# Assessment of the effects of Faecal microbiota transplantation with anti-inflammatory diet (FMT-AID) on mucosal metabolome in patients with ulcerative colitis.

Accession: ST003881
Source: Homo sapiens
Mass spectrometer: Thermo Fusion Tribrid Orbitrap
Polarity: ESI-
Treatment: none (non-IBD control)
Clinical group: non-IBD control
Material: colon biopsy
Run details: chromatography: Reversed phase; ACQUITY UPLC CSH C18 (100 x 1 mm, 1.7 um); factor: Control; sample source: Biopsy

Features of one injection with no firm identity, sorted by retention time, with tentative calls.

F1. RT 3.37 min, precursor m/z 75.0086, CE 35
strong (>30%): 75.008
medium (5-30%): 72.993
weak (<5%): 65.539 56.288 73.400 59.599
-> Ion formula C2H3O3-; adduct and structure open. A better scan would help confirm this.

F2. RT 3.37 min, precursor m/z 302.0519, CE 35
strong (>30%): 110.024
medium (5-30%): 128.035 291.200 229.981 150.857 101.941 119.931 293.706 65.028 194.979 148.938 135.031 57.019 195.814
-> Ion C11H12NO9-, likely [M-H-H2O]- of C11H15NO10; structure open. Another ion of the same compound would help confirm this.
Assigned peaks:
110.024: C5H4NO2-
128.035: C5H6NO3-

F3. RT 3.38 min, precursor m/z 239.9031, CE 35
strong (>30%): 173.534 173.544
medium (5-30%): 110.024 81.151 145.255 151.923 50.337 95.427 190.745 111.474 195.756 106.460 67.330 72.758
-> Reads as inorganic or metal-containing ion. A better scan would help confirm this.

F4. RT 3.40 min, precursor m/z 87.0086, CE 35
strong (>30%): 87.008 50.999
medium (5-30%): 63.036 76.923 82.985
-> Tentative composition C3H3O3-. Another ion of the same compound would help confirm this. Much of the strong signal is not assigned to this ion.

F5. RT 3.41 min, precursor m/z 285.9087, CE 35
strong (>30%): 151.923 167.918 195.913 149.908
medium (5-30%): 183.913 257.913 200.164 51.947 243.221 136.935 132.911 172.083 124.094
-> Reads as inorganic or metal-containing ion.

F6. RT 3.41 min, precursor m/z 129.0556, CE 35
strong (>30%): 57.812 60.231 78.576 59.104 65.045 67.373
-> Tentative composition C6H9O3-. A better scan would help confirm this. Much of the strong signal is not assigned to this ion.

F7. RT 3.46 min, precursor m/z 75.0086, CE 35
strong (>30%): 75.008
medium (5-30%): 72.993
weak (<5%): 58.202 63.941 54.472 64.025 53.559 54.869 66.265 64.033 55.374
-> Tentative composition C2H3O3-.

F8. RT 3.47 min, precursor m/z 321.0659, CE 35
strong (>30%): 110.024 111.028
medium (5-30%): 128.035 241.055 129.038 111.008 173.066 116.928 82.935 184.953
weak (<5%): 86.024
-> Ion C11H14NO10-, likely [M-H]- of C11H15NO10; structure open. The selected precursor is its M+1 isotope peak.

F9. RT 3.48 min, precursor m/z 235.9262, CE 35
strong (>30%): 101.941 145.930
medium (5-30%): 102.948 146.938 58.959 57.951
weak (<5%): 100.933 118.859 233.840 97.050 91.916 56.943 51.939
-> Reads as inorganic or metal-containing ion.

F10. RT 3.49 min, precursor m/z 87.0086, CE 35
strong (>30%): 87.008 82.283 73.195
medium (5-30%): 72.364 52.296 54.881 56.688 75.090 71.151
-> Ion formula C3H3O3-; adduct and structure open. May be an in-source fragment. Much of the strong signal is not assigned to this ion.

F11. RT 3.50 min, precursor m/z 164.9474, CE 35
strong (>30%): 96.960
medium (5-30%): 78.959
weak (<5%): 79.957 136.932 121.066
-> Reads as inorganic or metal-containing ion.

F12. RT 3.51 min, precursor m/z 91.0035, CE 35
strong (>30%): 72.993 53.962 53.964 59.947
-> Reads as inorganic or metal-containing ion.

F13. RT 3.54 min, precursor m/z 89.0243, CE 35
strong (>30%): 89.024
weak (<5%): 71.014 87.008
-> [M-H]- of C3H6O3; best candidate, uncertain: Lactic acid, CC(O)C(=O)O. A better scan would help confirm this.
Assigned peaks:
71.014: C3H3O2- (H2O lost)
89.024: C3H5O3- precursor
Structure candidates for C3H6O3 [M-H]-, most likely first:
Lactic acid, CC(O)C(=O)O, p=0.67
Dihydroxyacetone, O=C(CO)CO, p=0.07
other, p=0.26

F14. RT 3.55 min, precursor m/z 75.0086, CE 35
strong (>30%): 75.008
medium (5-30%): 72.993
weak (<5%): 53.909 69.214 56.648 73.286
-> Ion formula C2H3O3-; adduct and structure open. A better scan would help confirm this.

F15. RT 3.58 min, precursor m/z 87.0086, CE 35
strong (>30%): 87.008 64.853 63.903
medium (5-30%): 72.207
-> Ion formula C3H3O3-; adduct and structure open. May be an in-source fragment.

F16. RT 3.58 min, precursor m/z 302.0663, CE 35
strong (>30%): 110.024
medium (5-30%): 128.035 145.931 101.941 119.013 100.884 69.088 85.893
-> Tentative composition C10H13ClN5O4-. Another ion of the same compound would help confirm this.
Assigned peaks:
110.024: C5H4NO2-
128.035: C5H6NO3-

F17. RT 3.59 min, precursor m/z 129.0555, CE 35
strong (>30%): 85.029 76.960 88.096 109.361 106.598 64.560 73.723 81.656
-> Tentative composition C6H9O3-. Much of the strong signal is not assigned to this ion.

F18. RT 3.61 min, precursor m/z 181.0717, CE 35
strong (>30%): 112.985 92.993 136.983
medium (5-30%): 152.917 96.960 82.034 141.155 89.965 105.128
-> Tentative composition C6H13O6-. Much of the strong signal is not assigned to this ion.

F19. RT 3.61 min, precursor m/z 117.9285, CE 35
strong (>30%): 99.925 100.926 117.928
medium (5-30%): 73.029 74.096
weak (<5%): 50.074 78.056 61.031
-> Reads as inorganic or metal-containing ion.

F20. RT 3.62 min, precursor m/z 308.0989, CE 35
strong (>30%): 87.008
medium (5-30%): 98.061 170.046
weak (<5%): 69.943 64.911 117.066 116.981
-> [M-H]- of C11H19NO9; best candidate, uncertain: N-acetylneuraminate, CC(=O)NC1C(O)CC(O)(C(=O)O)OC1C(O)C(O)CO. Likely class: Organooxygen compounds.
Assigned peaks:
87.008: C3H3O3-
98.061: C5H8NO-
170.046: C7H8NO4-
Structure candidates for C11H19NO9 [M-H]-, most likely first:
N-acetylneuraminate, CC(=O)NC1C(O)CC(O)(C(=O)O)OC1C(O)C(O)CO, p=0.52
Aceneuramic acid, CC(=O)NC(C(O)CC(=O)C(=O)O)C(O)C(O)C(O)CO, p=0.08
other, p=0.40

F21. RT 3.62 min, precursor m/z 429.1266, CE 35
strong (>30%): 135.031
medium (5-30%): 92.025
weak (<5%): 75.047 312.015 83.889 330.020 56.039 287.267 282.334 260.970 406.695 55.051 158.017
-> Ion C16H21N4O10-, likely [M-H]- of C16H22N4O10; structure open.
Assigned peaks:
92.025: C4H2N3-
135.031: C5H3N4O-
Structure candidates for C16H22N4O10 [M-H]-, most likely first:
O=c1[nH]cnc2c1ncn2C1OC(CO)C(OC2OC(CO)C(O)C(O)C2O)C1O, p=0.11
other, p=0.89

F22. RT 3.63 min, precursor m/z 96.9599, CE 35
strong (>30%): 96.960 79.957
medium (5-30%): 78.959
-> Ion formula HO4S-; adduct and structure open. May be an in-source fragment.

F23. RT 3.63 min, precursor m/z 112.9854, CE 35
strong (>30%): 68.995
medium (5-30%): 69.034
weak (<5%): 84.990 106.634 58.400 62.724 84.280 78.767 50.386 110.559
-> Likely Trifluoroacetic acid, O=C(O)C(F)(F)F (C2HF3O2, [M-H]-).
Assigned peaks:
68.995: CF3- (CO2 lost)
84.990: CF3O- (CO lost)
Structure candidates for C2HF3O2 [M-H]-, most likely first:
Trifluoroacetic acid, O=C(O)C(F)(F)F, p=0.81
other, p=0.19

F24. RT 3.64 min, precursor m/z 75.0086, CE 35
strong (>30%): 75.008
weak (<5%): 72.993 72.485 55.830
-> Ion formula C2H3O3-; adduct and structure open. A better scan would help confirm this.

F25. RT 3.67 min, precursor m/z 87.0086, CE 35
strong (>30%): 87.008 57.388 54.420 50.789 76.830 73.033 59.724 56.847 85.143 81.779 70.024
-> Ion formula C3H3O3-; adduct and structure open. May be an in-source fragment. Much of the strong signal is not assigned to this ion.
